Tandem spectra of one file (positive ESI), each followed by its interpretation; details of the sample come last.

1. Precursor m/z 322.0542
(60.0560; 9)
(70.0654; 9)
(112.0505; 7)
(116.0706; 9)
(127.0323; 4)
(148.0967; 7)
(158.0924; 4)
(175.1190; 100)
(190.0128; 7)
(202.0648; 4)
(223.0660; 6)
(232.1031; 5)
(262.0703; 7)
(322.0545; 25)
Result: Small ions: 116.0706 C5H10NO2+, 112.0505 C4H6N3O+, 70.0654 C4H8N+. Retention 17 s.

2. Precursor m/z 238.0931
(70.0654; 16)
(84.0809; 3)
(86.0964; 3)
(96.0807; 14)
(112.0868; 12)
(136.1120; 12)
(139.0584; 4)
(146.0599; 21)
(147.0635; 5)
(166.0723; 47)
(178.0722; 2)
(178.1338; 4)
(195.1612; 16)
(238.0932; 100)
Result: Ion C9H12N5O3+, likely [M+H]+ of C9H11N5O3; structure open. Retention 21 s.
Ranked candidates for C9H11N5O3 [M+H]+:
  0.19 3-(2-amino-8-methyl-6-oxo-1H-purin-9-yl)propanoic acid, Cc1nc2c(=O)[nH]c(N)nc2n1CCC(=O)O
  0.15 Sepiapterin, CC(O)C(=O)C1=Nc2c([nH]c(N)nc2=O)NC1
  0.10 Dyspropterin, CC(=O)C(=O)C1CNc2[nH]c(N)nc(=O)c2N1
  0.56 not listed
Assigned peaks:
  m/z 238.0932 precursor
  m/z 178.0722 C7H8N5O+ (loss of C2H4O2)
  m/z 166.0723 C6H8N5O+ (loss of C3H4O2)
  m/z 112.0868 C5H10N3+
  m/z 96.0807 C6H10N+
  m/z 84.0809 C5H10N+
  m/z 70.0654 C4H8N+

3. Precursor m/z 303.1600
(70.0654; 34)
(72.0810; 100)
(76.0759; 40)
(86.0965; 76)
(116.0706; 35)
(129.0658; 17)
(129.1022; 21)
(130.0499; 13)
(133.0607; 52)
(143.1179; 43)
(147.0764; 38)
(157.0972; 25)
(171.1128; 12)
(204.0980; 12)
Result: Small ions: 171.1128 C8H15N2O2+, 157.0972 C7H13N2O2+, 143.1179 C7H15N2O+, 129.1022 C6H13N2O+, 129.0658 C5H9N2O2+, 116.0706 C5H10NO2+, 86.0965 C5H12N+, 76.0759 C3H10NO+, 72.0810 C4H10N+, 70.0654 C4H8N+. Retention 22 s.

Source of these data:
Source given for the study: environmental samples
Acquired on: Q Exactive
Preparation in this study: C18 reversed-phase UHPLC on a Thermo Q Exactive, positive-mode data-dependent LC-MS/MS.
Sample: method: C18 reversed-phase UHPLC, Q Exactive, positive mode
Project: EMP 500 Metabolomics
